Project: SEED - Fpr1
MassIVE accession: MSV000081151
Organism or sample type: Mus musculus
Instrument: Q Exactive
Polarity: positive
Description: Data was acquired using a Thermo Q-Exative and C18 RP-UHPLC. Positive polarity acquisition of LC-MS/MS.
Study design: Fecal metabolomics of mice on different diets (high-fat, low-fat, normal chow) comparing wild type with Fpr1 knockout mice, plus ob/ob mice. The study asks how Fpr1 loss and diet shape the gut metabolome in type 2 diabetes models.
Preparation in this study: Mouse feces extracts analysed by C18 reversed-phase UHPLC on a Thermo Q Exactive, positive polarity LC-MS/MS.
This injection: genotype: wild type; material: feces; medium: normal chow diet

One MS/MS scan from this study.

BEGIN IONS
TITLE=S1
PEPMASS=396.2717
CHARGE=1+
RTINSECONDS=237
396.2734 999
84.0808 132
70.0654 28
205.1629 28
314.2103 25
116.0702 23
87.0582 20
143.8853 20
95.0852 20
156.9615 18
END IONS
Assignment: Tentative composition C20H39NNaO5+.
Assigned peaks: m/z 70.0654 C4H8N+; m/z 84.0808 C5H10N+; m/z 95.0852 C7H11+; m/z 116.0702 C5H10NO2+; m/z 396.2734 precursor
